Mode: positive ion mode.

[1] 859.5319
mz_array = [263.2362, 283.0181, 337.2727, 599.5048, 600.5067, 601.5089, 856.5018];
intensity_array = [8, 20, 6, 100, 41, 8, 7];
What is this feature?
A weak lead: PI 36:4, C45H79O13P, [M+H]+. Elutes at 523 s.
Peaks:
  337.2727 C21H37O3+
  283.0181 C8H12O9P+
  263.2362 C18H31O+

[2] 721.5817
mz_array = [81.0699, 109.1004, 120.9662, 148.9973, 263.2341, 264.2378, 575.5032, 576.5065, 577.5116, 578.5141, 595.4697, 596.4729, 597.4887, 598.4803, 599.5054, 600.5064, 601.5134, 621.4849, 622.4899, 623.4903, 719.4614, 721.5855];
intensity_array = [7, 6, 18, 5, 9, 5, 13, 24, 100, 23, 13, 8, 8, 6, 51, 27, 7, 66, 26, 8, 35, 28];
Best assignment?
Tentative composition C39H82N2O7P+. A better scan would help confirm this. Elutes at 581 s.

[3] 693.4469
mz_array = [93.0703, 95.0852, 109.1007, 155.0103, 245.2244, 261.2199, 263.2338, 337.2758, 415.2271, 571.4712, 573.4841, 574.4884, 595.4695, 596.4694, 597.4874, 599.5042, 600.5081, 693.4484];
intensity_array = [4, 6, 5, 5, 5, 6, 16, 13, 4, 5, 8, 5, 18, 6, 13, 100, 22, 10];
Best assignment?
Tentative composition C37H67NaO8P+. Some main peaks are unassigned, so the spectrum may be mixed. Elutes at 587 s.

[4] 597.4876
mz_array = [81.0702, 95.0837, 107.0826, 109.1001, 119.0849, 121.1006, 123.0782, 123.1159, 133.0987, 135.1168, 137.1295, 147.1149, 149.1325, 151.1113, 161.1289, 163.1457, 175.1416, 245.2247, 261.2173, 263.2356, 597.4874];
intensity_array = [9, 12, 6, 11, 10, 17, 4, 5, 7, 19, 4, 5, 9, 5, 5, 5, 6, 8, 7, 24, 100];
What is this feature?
Tentative composition C39H65O4+. Elutes at 605 s.
Peaks:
  597.4874 C39H65O4+ (precursor)
  263.2356 C18H31O+
  245.2247 C18H29+
  151.1113 C10H15O+
  149.1325 C11H17+
  147.1149 C11H15+
  135.1168 C10H15+
  123.1159 C9H15+
  121.1006 C9H13+
  119.0849 C9H11+
  109.1001 C8H13+
  95.0837 C7H11+
  81.0702 C6H9+

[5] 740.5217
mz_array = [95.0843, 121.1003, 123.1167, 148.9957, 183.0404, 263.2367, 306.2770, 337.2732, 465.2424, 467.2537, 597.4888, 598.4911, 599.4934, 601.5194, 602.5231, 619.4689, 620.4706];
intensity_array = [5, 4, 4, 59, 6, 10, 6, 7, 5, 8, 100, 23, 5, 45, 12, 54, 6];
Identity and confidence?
Tentative composition C41H75NO8P+. Likely class: Glycerophospholipids. Elutes at 605 s.
Peaks:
  619.4689 C34H68O7P+ (loss of C7H7NO)
  601.5194 C39H69O4+ (loss of C2H6NO4P)
  467.2537 C25H40O6P+
  337.2732 C21H37O3+
  306.2770 C20H36NO+
  263.2367 C18H31O+
  183.0404 C5H12O5P+
  123.1167 C9H15+
  121.1003 C9H13+
  95.0843 C7H11+

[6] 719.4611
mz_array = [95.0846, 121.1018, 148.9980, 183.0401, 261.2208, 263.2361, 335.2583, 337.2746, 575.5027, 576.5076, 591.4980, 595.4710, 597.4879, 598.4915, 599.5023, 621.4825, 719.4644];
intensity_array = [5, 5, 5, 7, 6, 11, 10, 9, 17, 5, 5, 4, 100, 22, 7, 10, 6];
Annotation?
Tentative composition C39H69NaO8P+. Elutes at 627 s.
Peaks:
  719.4644 C39H69NaO8P+ (precursor)
  621.4825 C39H66NaO4+ (loss of H3PO4)
  597.4879 C37H66NaO4+ (loss of C2H3O4P)
  595.4710 C37H64NaO4+ (loss of C2H5O4P)
  337.2746 C21H37O3+
  121.1018 C9H13+
  95.0846 C7H11+

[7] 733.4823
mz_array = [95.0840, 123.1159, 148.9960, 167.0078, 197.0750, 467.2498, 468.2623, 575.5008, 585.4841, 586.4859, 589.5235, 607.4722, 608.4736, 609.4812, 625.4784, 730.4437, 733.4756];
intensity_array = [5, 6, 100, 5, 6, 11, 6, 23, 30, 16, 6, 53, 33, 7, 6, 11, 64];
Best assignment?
[M+Na]+ of C40H71O8P; a weak lead is CCC=CCC=CCC=CCCCCCCCCCC(=O)OC(COC(=O)CCCCCCCC=CCCCCC)COP(=O)(O)OCC or something close to it. Another ion of the same compound would help confirm this. Elutes at 637 s.
Peaks:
  733.4756 C40H71NaO8P+ (precursor)
  589.5235 C38H69O4+ (loss of C2H2NaO4P)
  167.0078 C2H9NaO5P+
  123.1159 C9H15+

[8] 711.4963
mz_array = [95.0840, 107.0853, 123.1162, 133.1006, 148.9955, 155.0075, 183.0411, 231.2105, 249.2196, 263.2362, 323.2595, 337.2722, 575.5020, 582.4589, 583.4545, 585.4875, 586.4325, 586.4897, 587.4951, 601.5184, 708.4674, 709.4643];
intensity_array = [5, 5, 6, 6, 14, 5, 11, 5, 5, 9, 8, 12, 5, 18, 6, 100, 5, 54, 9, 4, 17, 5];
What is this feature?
[M+H]+ of C40H71O8P; a weak lead is CCC=CCC=CCC=CCCCCCCCCCC(=O)OC(COC(=O)CCCCCCCC=CCCCCC)COP(=O)(O)OCC or something close to it. Likely class: Glycerophospholipids. Elutes at 642 s.
Possible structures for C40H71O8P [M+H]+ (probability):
  0.30 CCCCC=CCC=CCCCCCCCC(=O)OCC(COP(=O)(O)OCC)OC(=O)CCCCCCCC=CCC=CCCCCC
  0.05 CCCCC=CCC=CCCCCCCCC(=O)OC(COC(=O)CCCCCCCC=CCC=CCCCCC)COP(=O)(O)OCC (in silico)
  0.04 CCC=CCC=CCC=CCCCCCCCCCC(=O)OC(COC(=O)CCCCCCCC=CCCCCC)COP(=O)(O)OCC
  0.61 other
Peaks:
  601.5184 C39H69O4+ (loss of CH3O4P)
  585.4875 C38H65O4+ (loss of C2H7O4P)
  575.5020 C37H67O4+ (loss of C3H5O4P)
  337.2722 C21H37O3+
  323.2595 C20H35O3+
  263.2362 C18H31O+
  249.2196 C17H29O+
  231.2105 C17H27+
  183.0411 C5H12O5P+
  133.1006 C10H13+
  123.1162 C9H15+
  107.0853 C8H11+
  95.0840 C7H11+

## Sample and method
Instrument: maXis
Method: C18 UHPLC, positive mode, maXis Impact
Run type: blank
Data set: GFOP - Food - plate26 fruit/veg mixed
Tags: GFOP, food, fruit, mixed foods
